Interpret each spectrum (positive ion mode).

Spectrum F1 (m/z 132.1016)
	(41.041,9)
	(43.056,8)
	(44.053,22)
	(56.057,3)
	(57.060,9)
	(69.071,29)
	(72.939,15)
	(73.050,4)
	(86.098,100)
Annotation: C6H14NO2+; most likely C6H13NO2 as [M+H]+. No structure assigned. A better scan would help confirm this. Confidence 0.82. It comes off at 1.0 min.
Peaks: 86.098 C5H12N+ loss of CH2O2; 69.071 C5H9+ loss of CH5NO2

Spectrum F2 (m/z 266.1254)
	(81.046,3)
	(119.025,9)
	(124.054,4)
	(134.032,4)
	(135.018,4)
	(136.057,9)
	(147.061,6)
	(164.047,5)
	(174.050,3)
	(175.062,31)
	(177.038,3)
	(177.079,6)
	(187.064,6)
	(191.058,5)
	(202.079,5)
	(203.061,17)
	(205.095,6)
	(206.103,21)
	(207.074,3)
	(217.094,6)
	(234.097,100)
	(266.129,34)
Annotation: C11H16N5O3+; most likely C11H15N5O3 as [M+H]+. No structure assigned. Confidence 0.81. It comes off at 2.2 min.
Peaks: 266.129 C11H16N5O3+ precursor; 234.097 C10H12N5O2+ loss of CH4O; 206.103 C9H12N5O+ loss of C2H4O2; 191.058 C8H7N4O2+ loss of C3H9NO; 175.062 C8H7N4O+ loss of C3H9NO2

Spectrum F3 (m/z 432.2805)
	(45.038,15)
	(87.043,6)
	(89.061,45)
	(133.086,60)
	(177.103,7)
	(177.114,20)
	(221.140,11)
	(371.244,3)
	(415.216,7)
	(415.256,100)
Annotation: [M+NH4]+ of C18H38O10, probably Nonaethylene glycol, OCCOCCOCCOCCOCCOCCOCCOCCOCCO. Likely class: Organooxygen compounds. Confidence 0.85. It comes off at 2.4 min.
Chance of each structure for C18H38O10 [M+NH4]+: Nonaethylene glycol, OCCOCCOCCOCCOCCOCCOCCOCCOCCO 0.85; other 0.15
Peaks: 415.256 C18H39O10+ loss of NH3; 221.140 C10H21O5+; 177.114 C8H17O4+; 133.086 C6H13O3+; 89.061 C4H9O2+; 87.043 C4H7O2+

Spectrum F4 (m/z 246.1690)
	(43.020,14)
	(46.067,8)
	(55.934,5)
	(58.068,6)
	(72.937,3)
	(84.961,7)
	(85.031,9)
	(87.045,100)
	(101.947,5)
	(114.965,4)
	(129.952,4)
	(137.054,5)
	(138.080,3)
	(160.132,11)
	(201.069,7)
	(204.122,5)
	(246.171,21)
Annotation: By mass alone: 87.045 C4H7O2+. Formula candidates: C12H24NO4+ (score 0.15, explains 32%). It comes off at 2.3 min.

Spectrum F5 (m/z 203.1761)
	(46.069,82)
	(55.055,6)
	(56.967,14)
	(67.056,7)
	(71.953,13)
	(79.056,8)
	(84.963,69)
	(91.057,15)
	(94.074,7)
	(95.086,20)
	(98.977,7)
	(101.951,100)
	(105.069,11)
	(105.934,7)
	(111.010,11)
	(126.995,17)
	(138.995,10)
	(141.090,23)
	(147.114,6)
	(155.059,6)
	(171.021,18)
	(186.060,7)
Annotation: By mass alone: 95.086 C7H11+, 67.056 C5H7+, 55.055 C4H7+. It comes off at 2.4 min.

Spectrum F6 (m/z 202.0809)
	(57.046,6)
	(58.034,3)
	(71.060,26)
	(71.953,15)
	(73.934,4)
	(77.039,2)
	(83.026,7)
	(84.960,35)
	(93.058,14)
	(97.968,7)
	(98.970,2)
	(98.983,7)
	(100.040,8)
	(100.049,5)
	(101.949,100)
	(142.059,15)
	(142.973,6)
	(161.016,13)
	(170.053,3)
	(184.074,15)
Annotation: Mass differences fit C2H4O2 to 142.059. By mass alone: 71.060 C3H7N2+, 57.046 C2H5N2+. It comes off at 1.0 min.

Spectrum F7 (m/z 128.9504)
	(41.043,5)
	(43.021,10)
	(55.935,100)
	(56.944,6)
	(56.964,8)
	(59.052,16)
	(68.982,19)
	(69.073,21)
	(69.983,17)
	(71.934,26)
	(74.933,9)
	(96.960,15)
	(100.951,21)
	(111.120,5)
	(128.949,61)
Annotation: Reads as inorganic or metal-containing ion. A better scan would help confirm this. Confidence 0.72. It comes off at 0.9 min.

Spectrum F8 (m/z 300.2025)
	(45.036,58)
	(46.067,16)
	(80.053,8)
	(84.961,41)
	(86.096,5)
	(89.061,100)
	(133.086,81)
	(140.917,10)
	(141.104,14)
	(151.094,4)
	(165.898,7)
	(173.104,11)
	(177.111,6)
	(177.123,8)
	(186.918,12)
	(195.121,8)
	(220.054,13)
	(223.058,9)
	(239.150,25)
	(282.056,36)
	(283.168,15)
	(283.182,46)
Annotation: Tentative composition C12H30NO7+. A better scan would help confirm this. It comes off at 2.3 min.

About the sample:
Instrument: TripleTOF 5600
Study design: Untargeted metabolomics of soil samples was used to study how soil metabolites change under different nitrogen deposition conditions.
Sample: run type: pooled QC; method: positive mode, TripleTOF 5600
Dataset: Nitrogen deposition soil samples
Repository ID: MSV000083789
